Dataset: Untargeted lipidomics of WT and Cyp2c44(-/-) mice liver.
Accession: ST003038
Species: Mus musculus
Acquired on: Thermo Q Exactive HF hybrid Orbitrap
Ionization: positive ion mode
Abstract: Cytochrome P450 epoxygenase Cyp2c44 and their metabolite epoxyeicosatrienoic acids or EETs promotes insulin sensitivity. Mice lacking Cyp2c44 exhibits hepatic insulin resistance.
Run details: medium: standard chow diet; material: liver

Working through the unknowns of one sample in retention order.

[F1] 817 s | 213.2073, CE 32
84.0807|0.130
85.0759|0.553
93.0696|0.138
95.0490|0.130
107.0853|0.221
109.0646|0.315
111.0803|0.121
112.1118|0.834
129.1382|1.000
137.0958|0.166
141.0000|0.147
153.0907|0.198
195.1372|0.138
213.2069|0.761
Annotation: Ion formula probably C11H25N4+. The spectrum may be mixed.

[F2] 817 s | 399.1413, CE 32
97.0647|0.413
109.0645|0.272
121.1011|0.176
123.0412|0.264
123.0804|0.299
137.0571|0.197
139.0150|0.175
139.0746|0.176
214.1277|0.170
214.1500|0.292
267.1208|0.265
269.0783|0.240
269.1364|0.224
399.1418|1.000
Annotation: Ion formula probably C20H24NaO7+. The spectrum may be mixed.

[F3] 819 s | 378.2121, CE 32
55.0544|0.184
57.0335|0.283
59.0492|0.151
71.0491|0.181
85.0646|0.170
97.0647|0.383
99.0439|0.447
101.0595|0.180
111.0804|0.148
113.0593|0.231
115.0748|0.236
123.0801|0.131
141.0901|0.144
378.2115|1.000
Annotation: Ion formula probably C17H32NO8+.

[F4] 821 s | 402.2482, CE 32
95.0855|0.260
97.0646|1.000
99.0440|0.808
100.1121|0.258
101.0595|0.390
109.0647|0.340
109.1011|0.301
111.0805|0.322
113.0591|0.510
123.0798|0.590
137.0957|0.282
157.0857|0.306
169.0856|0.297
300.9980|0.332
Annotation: Ion formula probably C20H36NO7+.

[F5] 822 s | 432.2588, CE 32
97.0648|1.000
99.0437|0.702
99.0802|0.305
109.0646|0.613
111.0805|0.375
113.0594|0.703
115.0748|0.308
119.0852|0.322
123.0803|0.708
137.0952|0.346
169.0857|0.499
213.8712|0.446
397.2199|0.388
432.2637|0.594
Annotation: Precursor loses H2O + NH3 to 397.2199. By mass alone: 119.0852 C9H11+. Ranked ion formulas (unconfirmed): C21H38NO8+ (score 0.60, explains 95%). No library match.

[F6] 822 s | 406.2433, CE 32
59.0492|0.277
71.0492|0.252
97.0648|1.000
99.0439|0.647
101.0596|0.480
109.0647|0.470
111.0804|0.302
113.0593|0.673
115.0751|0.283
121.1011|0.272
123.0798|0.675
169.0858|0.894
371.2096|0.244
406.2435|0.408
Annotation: C19H36NO8+; most likely C19H32O8 as [M+NH4]+. No structure assigned.

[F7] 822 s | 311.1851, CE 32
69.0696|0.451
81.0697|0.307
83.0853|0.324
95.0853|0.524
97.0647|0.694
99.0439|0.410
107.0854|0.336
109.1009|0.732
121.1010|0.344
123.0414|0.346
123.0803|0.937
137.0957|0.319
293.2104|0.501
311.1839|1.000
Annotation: Ion formula probably C17H27O5+. A better scan would help confirm this. The spectrum may be mixed.

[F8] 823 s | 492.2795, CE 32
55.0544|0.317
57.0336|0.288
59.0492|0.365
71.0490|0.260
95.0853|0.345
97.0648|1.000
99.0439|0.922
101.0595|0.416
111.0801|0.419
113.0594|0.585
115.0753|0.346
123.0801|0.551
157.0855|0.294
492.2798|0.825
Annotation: The ion is C23H42NO10+. A better scan would help confirm this.

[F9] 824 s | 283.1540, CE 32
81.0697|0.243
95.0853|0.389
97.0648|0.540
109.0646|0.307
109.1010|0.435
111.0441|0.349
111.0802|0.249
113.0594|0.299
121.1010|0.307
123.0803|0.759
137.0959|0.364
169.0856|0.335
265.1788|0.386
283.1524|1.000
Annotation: Precursor loses C6H10O4 to 137.0959. C15H23O5+; most likely C15H22O5 as [M+H]+. No structure assigned. The spectrum may be mixed.
Candidates for C15H22O5 [M+H]+, with the chance of each: 0.29 artemisinin, CC1CCC2C(C)C(=O)OC3OC4(C)CCC1C32OO4; 0.09 CC(C=CC1(O)C2(C)COC1(C)CC(O)C2)=CC(=O)O; 0.05 CC1CCC23OOC(C)(O2)C2OC3(C1)C(C)C(=O)C2C; 0.57 not listed

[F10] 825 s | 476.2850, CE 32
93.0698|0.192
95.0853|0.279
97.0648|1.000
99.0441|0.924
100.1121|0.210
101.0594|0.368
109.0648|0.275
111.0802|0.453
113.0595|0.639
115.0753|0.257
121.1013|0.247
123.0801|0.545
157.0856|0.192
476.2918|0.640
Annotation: By mass alone: 100.1121 C6H14N+, 95.0853 C7H11+, 93.0698 C7H9+. Ranked ion formulas (unconfirmed): C23H42NO9+ (score 0.61, explains 92%). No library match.

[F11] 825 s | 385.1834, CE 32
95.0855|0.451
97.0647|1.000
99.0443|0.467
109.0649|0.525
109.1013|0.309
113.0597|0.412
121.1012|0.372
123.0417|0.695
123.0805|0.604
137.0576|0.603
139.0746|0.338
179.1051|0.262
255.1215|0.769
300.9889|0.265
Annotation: By mass alone: 109.1013 C8H13+, 109.0649 C7H9O+, 99.0443 C5H7O2+, 95.0855 C7H11+. Ranked ion formulas (unconfirmed): C17H30NaO8+ (score 0.20, explains 96%). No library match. The spectrum may be mixed.

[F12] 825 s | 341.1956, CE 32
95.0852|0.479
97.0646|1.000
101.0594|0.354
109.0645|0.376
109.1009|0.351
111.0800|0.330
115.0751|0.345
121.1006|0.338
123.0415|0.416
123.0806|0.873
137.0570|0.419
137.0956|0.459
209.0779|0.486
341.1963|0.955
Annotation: Ion formula probably C18H29O6+. A better scan would help confirm this. The spectrum may be mixed.

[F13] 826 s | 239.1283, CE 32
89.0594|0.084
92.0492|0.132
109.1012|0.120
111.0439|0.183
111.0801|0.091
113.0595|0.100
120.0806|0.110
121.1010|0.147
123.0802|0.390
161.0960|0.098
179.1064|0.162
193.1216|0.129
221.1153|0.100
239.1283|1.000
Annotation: Precursor loses CH2O2 to 193.1216, C2H4O2 to 179.1064. By mass alone: 109.1012 C8H13+, 89.0594 C4H9O2+. Possible markers: 89.0594 (polyethylene glycol unit). Ranked ion formulas (unconfirmed): C13H19O4+ (score 0.93, explains 85%). The first would be C13H18O4 as [M+H]+. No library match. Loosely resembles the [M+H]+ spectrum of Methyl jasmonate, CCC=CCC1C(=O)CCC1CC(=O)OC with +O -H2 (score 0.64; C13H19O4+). The spectrum may be mixed.

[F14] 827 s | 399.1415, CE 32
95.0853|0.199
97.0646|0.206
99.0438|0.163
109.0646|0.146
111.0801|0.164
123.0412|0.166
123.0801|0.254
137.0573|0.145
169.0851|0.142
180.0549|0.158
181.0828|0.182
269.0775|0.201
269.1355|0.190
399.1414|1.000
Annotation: Ion formula probably C17H28KO8+. This ion alone may not settle the call. The spectrum may be mixed.

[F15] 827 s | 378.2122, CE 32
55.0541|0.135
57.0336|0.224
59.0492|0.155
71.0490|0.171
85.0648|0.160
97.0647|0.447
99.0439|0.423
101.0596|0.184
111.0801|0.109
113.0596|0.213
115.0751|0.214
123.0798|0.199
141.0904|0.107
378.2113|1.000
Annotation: Ion formula probably C17H32NO8+.
